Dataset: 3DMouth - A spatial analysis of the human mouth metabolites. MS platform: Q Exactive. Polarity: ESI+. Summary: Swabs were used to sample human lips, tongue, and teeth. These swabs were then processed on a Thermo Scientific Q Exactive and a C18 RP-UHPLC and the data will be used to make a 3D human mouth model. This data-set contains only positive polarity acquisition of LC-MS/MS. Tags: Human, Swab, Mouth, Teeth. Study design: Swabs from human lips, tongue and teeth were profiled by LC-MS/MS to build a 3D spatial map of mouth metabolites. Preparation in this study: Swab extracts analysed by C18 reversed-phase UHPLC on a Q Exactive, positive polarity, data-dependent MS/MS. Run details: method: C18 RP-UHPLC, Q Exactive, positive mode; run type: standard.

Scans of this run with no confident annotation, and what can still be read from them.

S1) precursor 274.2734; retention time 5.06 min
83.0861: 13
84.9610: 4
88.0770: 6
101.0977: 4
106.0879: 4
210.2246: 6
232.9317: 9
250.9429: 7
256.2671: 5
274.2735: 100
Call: The ion is C16H36NO2+. A better scan would help confirm this. Confidence 0.92.
Annotated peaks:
  83.0861 C6H11+
  101.0977 C6H13O+
  210.2246 C14H28N+ (C2H8O2 lost)
  256.2671 C16H34NO+ (H2O lost)
  274.2735 C16H36NO2+ (precursor)

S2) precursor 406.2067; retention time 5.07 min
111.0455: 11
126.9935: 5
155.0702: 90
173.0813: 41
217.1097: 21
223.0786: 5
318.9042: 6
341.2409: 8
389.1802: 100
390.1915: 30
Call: Tentatively 1,4,7,14,17-pentaoxacyclotricosane-8,13,18,23-tetrone, O=C1CCCCC(=O)OCCOC(=O)CCCCC(=O)OCCOCCO1 or a related isomer (C18H28O9, [M+NH4]+). Likely class: Carboxylic acids and derivatives. Confidence 0.53.
Annotated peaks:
  111.0455 C6H7O2+
  155.0702 C8H11O3+
  173.0813 C8H13O4+
  217.1097 C10H17O5+
  223.0786 C15H11O2+
  389.1802 C18H29O9+ (NH3 lost)
Possible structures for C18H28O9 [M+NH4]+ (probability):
  1,4,7,14,17-pentaoxacyclotricosane-8,13,18,23-tetrone, O=C1CCCCC(=O)OCCOC(=O)CCCCC(=O)OCCOCCO1, p=0.38
  none of these, p=0.62

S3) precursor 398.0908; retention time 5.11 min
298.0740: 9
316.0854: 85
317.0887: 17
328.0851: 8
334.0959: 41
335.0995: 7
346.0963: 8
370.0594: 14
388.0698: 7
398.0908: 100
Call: Precursor loses C2H4 to 370.0594. Ranked ion formulas (unconfirmed): C18H16ClF3N3O2+ (score 0.16, explains 93%).

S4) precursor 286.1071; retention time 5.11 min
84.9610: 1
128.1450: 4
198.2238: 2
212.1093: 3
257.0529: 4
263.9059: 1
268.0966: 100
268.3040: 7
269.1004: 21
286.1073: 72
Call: [M+H]+ of C16H15NO4, probably Coumarin 343, O=C(O)c1cc2cc3c4c(c2oc1=O)CCCN4CCC3. Likely class: Coumarins and derivatives. A better scan would help confirm this. Confidence 0.71.
Annotated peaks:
  268.0966 C16H14NO3+ (H2O lost)
  286.1073 C16H16NO4+ (precursor)
Possible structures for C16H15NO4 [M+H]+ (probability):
  Coumarin 343, O=C(O)c1cc2cc3c4c(c2oc1=O)CCCN4CCC3, p=0.71
  none of these, p=0.29

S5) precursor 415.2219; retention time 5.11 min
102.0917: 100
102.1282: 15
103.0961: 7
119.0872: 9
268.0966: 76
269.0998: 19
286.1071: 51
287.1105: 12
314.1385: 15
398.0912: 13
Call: By mass alone: 119.0872 C9H11+, 102.1282 C6H16N+.

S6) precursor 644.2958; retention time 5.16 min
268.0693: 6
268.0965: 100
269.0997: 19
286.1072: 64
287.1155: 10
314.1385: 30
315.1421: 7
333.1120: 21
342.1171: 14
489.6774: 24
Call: [2M+NH4]+ of C18H19NO4; best candidate, uncertain: Coumarin 314, CCOC(=O)c1cc2cc3c4c(c2oc1=O)CCCN4CCC3. This ion alone may not settle the call. Confidence 0.60.
Annotated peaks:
  287.1155 C13H19O7+

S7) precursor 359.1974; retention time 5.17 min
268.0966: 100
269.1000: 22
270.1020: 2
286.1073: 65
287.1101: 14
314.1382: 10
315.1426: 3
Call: Tentative composition C20H27N2O4+. Some main peaks are unassigned, so the spectrum may be mixed.

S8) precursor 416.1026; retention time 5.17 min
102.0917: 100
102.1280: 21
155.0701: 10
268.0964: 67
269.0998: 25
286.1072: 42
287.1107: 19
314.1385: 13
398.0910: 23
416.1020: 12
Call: Precursor loses H2O to 398.0910. By mass alone: 102.1280 C6H16N+. Ranked ion formulas (unconfirmed): C19H24Cl2NO5+ (score 0.08, explains 94%).
